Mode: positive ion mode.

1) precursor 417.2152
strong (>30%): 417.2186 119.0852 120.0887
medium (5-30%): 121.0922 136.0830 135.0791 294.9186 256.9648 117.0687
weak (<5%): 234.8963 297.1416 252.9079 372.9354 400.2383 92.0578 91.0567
Ranked ion formulas (unconfirmed): C26H29N2O3+, score 0.16. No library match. tR 0.6 min.

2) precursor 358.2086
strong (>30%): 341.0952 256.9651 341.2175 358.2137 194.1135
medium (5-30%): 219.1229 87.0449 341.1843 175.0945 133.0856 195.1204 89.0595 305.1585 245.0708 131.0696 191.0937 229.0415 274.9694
Precursor loses NH3 to 341.1843. Small ions: 89.0595 C4H9O2+, 87.0449 C4H7O2+. No confident formula. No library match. tR 0.4 min.

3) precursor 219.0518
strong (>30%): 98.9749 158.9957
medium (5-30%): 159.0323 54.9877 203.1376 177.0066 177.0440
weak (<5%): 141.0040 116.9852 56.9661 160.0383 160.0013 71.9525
Reads as metal adduct ion. tR 2.3 min.

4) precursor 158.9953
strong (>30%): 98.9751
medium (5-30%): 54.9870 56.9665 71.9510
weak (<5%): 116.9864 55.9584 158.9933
Reads as inorganic or metal-containing ion. tR 0.9 min.

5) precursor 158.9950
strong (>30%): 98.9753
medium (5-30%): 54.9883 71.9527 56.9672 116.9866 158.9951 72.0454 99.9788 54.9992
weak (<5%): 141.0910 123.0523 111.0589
Reads as inorganic or metal-containing ion. tR 2.3 min.

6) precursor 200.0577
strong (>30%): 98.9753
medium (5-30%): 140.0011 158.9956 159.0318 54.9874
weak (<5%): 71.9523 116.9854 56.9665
Probably not a sample metabolite as such: calcium adduct ion, CaC7H14NO3+. tR 2.4 min.

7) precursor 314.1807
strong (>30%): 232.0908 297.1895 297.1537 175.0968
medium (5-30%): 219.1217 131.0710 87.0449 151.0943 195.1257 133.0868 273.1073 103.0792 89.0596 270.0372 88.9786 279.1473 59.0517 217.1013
Precursor loses NH3 to 297.1537. Small ions: 89.0596 C4H9O2+, 87.0449 C4H7O2+. No confident formula. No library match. tR 0.4 min.

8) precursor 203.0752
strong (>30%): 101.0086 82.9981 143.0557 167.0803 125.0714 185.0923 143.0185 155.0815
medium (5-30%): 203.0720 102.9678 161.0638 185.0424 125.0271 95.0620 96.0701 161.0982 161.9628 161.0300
Precursor loses C2H2O to 161.0638. No confident formula. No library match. tR 0.8 min.

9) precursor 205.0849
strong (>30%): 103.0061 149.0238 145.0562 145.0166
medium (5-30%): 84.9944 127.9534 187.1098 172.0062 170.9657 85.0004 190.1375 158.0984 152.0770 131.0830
Tentative composition C12H13O3+. This spectrum alone may not be enough to confirm it. Some main peaks are unassigned, so the spectrum may be mixed. tR 1.2 min.

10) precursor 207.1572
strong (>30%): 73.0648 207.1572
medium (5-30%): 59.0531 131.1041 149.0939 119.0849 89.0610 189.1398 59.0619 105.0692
Ranked ion formulas (unconfirmed): C10H23O4+, score 0.20. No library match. tR 0.5 min.

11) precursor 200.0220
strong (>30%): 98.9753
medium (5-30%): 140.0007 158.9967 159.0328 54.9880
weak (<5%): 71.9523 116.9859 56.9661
Probably not a sample metabolite as such: calcium adduct ion, CaC6H10NO4+. tR 2.8 min.

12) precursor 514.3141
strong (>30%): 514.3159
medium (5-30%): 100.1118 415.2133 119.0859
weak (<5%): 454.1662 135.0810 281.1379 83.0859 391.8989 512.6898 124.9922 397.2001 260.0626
Small ions: 119.0859 C9H11+, 100.1118 C6H14N+, 83.0859 C6H11+. Ranked ion formulas (unconfirmed): C30H44NO6+, score 0.22. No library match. tR 0.7 min.

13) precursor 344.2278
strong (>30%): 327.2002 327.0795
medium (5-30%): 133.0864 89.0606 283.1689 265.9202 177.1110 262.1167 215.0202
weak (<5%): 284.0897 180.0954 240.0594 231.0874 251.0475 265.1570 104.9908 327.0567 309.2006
Tentative composition C14H34NO8+. This spectrum alone may not be enough to confirm it. tR 0.4 min.
Assigned peaks: 327.2002 = C14H31O8+ (NH3 lost); 177.1110 = C8H17O4+; 133.0864 = C6H13O3+; 89.0606 = C4H9O2+
Structure candidates for C14H30O8 [M+NH4]+, most likely first: heptaethylene glycol, OCCOCCOCCOCCOCCOCCOCCO: 0.42; other: 0.58

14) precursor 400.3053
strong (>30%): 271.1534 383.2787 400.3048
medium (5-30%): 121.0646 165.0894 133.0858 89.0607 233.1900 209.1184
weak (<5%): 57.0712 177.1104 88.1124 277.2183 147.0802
Tentatively Triton X-45(n=4), CC(C)(C)CC(C)(C)c1ccc(OCCOCCOCCOCCO)cc1 (C22H38O5, [M+NH4]+). Class: Benzene and substituted derivatives. tR 1.2 min.
Assigned peaks: 400.3048 = C22H42NO5+ (precursor); 383.2787 = C22H39O5+ (NH3 lost); 271.1534 = C14H23O5+; 209.1184 = C12H17O3+; 121.0646 = C8H9O+
Structure candidates for C22H38O5 [M+NH4]+, most likely first: Triton X-45(n=4), CC(C)(C)CC(C)(C)c1ccc(OCCOCCOCCOCCO)cc1: 0.69; CCCCCC(C)(C)c1ccc(OCCOCCOCCOCCO)cc1: 0.03; other: 0.28

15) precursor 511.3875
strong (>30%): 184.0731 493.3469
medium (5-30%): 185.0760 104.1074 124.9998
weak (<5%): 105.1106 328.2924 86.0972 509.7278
Ion C25H56N2O6P+, likely [M+NH4]+ of C25H52NO6P; structure open. Class: Glycerophospholipids. tR 2.0 min.
Assigned peaks: 184.0731 = C5H15NO4P+; 124.9998 = C2H6O4P+; 104.1074 = C5H14NO+

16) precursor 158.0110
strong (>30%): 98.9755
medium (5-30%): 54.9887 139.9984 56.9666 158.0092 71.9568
Reads as inorganic or metal-containing ion. tR 0.9 min.

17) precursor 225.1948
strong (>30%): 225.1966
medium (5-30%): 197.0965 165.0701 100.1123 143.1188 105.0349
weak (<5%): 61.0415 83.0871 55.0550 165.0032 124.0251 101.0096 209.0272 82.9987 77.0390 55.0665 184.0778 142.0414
The ion is C13H25N2O+. tR 0.7 min.

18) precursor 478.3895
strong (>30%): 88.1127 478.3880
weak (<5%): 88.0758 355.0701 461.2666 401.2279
The ion is C29H52NO4+. This scan alone may not settle the call. tR 3.1 min.
Assigned peaks: 478.3880 = C29H52NO4+ (precursor); 88.1127 = C5H14N+; 88.0758 = C4H10NO+

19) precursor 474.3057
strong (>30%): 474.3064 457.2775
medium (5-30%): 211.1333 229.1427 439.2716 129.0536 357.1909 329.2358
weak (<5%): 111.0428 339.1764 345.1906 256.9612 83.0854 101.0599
Precursor loses NH3 to 457.2775, H2O + NH3 to 439.2716. Ranked ion formulas (unconfirmed): C24H44NO8+, score 0.84. If right, neutral C24H40O8, [M+NH4]+. Under C24H44NO8+: fragment formulas: 457.2775 C24H41O8+, 439.2716 C24H39O7+, 357.1909 C18H29O7+, 229.1427 C12H21O4+, 211.1333 C12H19O3+, 129.0536 C6H9O3+, 111.0428 C6H7O2+. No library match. tR 0.9 min.

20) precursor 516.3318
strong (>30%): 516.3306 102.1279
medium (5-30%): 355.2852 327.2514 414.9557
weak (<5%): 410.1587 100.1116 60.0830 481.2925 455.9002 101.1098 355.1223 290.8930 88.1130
Small ions: 102.1279 C6H16N+. Ranked ion formulas (unconfirmed): C30H46NO6+, score 0.42. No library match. tR 0.7 min.

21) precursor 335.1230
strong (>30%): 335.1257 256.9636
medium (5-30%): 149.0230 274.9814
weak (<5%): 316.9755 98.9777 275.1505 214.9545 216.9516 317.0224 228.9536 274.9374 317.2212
Tentative composition C19H20NaO4+. tR 2.4 min.

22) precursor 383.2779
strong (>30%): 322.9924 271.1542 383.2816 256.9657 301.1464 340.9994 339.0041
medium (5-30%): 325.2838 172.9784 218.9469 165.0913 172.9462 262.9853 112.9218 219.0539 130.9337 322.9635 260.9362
The ion is C22H39O5+. Another ion of the same compound would help confirm this. tR 1.2 min.

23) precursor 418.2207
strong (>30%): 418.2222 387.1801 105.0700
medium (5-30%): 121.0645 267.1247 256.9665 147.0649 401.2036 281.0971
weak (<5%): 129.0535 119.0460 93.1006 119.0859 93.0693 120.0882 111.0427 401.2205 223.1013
Tentative composition C23H32NO6+. This spectrum alone may not be enough to confirm it. tR 0.6 min.
Assigned peaks: 418.2222 = C23H32NO6+ (precursor); 387.1801 = C22H27O6+ (CH5N lost); 147.0649 = C6H11O4+; 129.0535 = C6H9O3+; 121.0645 = C8H9O+; 105.0700 = C8H9+

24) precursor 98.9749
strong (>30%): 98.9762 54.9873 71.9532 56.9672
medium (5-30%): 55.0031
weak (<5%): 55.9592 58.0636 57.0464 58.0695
Reads as inorganic or metal-containing ion. tR 2.4 min.

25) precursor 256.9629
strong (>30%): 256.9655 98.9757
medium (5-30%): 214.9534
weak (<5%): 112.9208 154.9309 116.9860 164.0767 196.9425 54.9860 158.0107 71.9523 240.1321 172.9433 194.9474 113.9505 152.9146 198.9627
Reads as inorganic or metal-containing ion. tR 1.2 min.

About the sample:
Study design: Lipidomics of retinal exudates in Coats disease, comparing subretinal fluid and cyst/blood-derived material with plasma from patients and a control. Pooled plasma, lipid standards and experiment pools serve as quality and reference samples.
Run details: method: positive mode; run type: standard; material: lipid standards
Dataset: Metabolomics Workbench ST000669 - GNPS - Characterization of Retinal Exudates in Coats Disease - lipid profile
